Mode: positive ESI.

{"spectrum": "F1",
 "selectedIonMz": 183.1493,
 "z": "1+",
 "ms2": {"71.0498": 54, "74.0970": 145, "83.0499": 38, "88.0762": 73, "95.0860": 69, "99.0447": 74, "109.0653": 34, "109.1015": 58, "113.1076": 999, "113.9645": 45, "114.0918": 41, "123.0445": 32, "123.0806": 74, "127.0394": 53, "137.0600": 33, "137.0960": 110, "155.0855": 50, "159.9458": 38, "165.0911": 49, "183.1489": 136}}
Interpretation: C10H19N2O+; most likely C10H18N2O as [M+H]+. No structure assigned. It comes off at 3.9 min.
Peak formulas, by exact mass: 71.0498 = C4H7O+; 74.0970 = C4H12N+; 88.0762 = C4H10NO+; 95.0860 = C7H11+; 109.1015 = C8H13+; 113.1076 = C6H13N2+; 114.0918 = C6H12NO+; 123.0806 = C8H11O+; 137.0960 = C9H13O+; 183.1489 = precursor

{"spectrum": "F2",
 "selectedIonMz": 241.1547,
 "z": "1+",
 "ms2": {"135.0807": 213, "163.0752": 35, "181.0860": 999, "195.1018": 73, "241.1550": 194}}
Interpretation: Tentative composition C12H21N2O3+. It comes off at 3.9 min.
Peak formulas, by exact mass: 135.0807 = C9H11O+; 181.0860 = C10H13O3+; 195.1018 = C11H15O3+; 241.1550 = precursor

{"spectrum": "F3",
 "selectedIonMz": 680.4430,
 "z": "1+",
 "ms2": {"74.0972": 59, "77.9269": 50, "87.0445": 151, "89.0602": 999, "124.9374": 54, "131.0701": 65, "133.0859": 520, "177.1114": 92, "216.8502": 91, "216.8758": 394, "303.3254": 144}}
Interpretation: Tentatively OCCOCCOCCOCCOCCOCCOCCCCOCCOCCOCCOCCOCCOCCOCCO or a related isomer (C30H62O15, [M+NH4]+). Likely class: Organooxygen compounds. It comes off at 4.1 min.
Peak formulas, by exact mass: 87.0445 = C4H7O2+; 89.0602 = C4H9O2+; 131.0701 = C6H11O3+; 133.0859 = C6H13O3+
Possible structures for C30H62O15 [M+NH4]+ (probability): CCOCCOCCOCCOCCOCCOCCOCCOCCOCCOCCOCCOCCOCCOCCO, p=0.30; OCCOCCOCCOCCOCCOCCOCCCCOCCOCCOCCOCCOCCOCCOCCO, p=0.17; other, p=0.53

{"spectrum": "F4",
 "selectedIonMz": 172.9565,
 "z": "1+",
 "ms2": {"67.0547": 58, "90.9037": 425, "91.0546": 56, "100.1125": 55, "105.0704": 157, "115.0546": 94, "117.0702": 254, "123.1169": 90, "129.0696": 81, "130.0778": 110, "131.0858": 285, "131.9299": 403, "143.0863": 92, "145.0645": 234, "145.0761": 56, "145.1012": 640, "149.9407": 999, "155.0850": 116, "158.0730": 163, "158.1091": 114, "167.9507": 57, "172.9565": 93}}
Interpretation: Likely inorganic or metal-containing ion. It comes off at 4.1 min.

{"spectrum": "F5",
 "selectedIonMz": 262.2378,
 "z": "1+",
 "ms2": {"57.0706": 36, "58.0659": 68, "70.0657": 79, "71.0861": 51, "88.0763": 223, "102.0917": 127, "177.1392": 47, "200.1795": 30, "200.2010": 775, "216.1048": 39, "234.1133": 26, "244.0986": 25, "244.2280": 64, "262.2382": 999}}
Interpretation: [M+H]+ of C14H31NO3; best candidate, uncertain: 2-[2-(2-hydroxyethoxy)ethyl-octylamino]ethanol, CCCCCCCCN(CCO)CCOCCO. Likely class: Organonitrogen compounds. It comes off at 4.2 min.
Peak formulas, by exact mass: 57.0706 = C4H9+; 58.0659 = C3H8N+; 70.0657 = C4H8N+; 71.0861 = C5H11+; 88.0763 = C4H10NO+; 102.0917 = C5H12NO+; 200.2010 = C12H26NO+; 244.2280 = C14H30NO2+; 262.2382 = precursor
Possible structures for C14H31NO3 [M+H]+ (probability): 2-[2-(2-hydroxyethoxy)ethyl-octylamino]ethanol, CCCCCCCCN(CCO)CCOCCO, p=0.69; other, p=0.31

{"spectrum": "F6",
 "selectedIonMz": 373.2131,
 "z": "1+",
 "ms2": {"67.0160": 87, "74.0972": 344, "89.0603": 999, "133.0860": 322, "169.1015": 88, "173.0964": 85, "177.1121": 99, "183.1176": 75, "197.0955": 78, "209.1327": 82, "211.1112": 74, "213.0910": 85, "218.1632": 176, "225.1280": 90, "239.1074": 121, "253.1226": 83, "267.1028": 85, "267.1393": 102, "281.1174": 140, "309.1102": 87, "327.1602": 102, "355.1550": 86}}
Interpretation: By mass alone: 169.1015 C13H13+, 133.0860 C6H13O3+, 89.0603 C4H9O2+, 74.0972 C4H12N+. Often a marker: 133.0860 (polyethylene glycol unit), 89.0603 (polyethylene glycol unit); isomers are possible. No confident formula. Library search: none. It comes off at 4.3 min.

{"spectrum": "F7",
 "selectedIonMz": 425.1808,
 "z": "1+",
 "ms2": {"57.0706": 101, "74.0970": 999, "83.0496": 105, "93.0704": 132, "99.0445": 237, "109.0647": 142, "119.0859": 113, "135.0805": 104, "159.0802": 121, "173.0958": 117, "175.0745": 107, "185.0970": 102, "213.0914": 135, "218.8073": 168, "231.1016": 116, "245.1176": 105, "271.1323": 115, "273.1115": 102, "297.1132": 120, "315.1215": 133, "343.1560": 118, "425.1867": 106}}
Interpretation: Tentative composition C21H29O9+. It comes off at 4.4 min.
Peak formulas, by exact mass: 57.0706 = C4H9+; 83.0496 = C5H7O+; 93.0704 = C7H9+; 99.0445 = C5H7O2+; 109.0647 = C7H9O+; 119.0859 = C9H11+; 135.0805 = C9H11O+; 159.0802 = C11H11O+; 173.0958 = C12H13O+; 185.0970 = C13H13O+; 213.0914 = C14H13O2+; 231.1016 = C14H15O3+; 245.1176 = C15H17O3+; 297.1132 = C18H17O4+; 343.1560 = C20H23O5+; 425.1867 = precursor

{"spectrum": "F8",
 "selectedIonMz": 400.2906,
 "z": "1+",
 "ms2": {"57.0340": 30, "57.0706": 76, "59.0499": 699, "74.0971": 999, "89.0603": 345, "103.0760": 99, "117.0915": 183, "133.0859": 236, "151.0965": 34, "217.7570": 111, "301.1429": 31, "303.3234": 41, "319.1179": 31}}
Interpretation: Tentative composition C18H42NO8+. It comes off at 4.5 min.
Peak formulas, by exact mass: 57.0706 = C4H9+; 59.0499 = C3H7O+; 89.0603 = C4H9O2+; 103.0760 = C5H11O2+; 117.0915 = C6H13O2+; 133.0859 = C6H13O3+

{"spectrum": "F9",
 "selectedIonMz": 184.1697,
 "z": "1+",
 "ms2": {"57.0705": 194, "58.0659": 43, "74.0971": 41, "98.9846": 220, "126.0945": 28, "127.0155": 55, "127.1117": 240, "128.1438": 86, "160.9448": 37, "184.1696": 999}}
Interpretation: [M+H]+ of C11H21NO; best candidate, uncertain: N-cyclopropyloctanamide, CCCCCCCC(=O)NC1CC1. It comes off at 4.6 min.
Peak formulas, by exact mass: 57.0705 = C4H9+; 58.0659 = C3H8N+; 74.0971 = C4H12N+; 127.1117 = C8H15O+; 128.1438 = C8H18N+; 184.1696 = precursor
Possible structures for C11H21NO [M+H]+ (probability): N-cyclopropyloctanamide, CCCCCCCC(=O)NC1CC1, p=0.60; other, p=0.40

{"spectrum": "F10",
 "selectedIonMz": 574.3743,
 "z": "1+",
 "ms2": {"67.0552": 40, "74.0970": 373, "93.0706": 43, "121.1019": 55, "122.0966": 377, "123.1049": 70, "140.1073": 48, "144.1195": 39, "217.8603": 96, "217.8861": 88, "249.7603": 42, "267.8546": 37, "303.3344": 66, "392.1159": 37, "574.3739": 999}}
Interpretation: By mass alone: 140.1073 C8H14NO+, 122.0966 C8H12N+, 121.1019 C9H13+, 93.0706 C7H9+, 74.0970 C4H12N+. Formula candidates: C33H52NO7+ (score 0.50, explains 54%). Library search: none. It comes off at 4.9 min.

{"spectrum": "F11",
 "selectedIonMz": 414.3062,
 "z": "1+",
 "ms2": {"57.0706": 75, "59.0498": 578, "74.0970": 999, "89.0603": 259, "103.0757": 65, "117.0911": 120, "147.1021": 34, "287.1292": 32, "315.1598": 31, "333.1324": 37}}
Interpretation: Tentative composition C19H44NO8+. It comes off at 5.1 min.
Peak formulas, by exact mass: 57.0706 = C4H9+; 59.0498 = C3H7O+; 89.0603 = C4H9O2+; 103.0757 = C5H11O2+; 117.0911 = C6H13O2+

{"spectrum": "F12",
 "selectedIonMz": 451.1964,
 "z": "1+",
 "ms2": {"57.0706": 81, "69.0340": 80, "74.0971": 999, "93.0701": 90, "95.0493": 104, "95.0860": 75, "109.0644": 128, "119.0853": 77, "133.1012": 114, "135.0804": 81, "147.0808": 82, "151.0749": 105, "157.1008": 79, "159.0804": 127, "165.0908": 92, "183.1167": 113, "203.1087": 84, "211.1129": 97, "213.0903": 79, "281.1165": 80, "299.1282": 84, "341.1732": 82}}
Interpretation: Tentative composition C23H31O9+. This ion alone may not settle the call. Some main peaks are unassigned, so the spectrum may be mixed. It comes off at 5.2 min.

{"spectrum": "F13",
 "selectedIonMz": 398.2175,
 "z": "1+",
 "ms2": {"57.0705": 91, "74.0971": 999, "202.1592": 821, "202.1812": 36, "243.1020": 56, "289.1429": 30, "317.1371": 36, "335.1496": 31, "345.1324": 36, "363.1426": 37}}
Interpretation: Formula candidates: C20H32NO7+ (score 0.73, explains 60%). If C20H32NO7+: assigned ions: 202.1592 C14H20N+, 57.0705 C4H9+. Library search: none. It comes off at 5.2 min.

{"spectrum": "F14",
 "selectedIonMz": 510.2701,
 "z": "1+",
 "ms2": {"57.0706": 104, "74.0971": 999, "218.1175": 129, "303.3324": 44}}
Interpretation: By mass alone: 74.0971 C4H12N+, 57.0706 C4H9+. No confident formula. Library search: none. It comes off at 5.3 min.

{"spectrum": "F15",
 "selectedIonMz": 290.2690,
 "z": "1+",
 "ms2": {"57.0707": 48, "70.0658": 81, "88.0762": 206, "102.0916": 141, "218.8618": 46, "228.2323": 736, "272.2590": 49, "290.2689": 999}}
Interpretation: C16H36NO3+; most likely C16H35NO3 as [M+H]+. No structure assigned. It comes off at 5.7 min.
Peak formulas, by exact mass: 57.0707 = C4H9+; 70.0658 = C4H8N+; 88.0762 = C4H10NO+; 102.0916 = C5H12NO+; 228.2323 = C14H30NO+; 272.2590 = C16H34NO2+; 290.2689 = precursor
Possible structures for C16H35NO3 [M+H]+ (probability): N,N-bis(2-hydroxyethyl)dodecan-1-amine oxide, CCCCCCCCCCCC[N+]([O-])(CCO)CCO, p=0.23; 2-[decyl-[2-(2-hydroxyethoxy)ethyl]amino]ethanol, CCCCCCCCCCN(CCO)CCOCCO, p=0.21; 1-[bis(2-hydroxyethyl)amino]dodecan-2-ol, CCCCCCCCCCC(O)CN(CCO)CCO, p=0.05; other, p=0.51

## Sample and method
Source given for the study: environmental samples
Acquired on: Q Exactive HF
Preparation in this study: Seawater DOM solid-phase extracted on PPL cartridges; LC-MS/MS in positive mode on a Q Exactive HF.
Method: LC-MS/MS positive mode, Q Exactive HF
Material: seawater dissolved organic matter
Setting: ocean cast 12
Extract: PPL solid-phase extraction
Data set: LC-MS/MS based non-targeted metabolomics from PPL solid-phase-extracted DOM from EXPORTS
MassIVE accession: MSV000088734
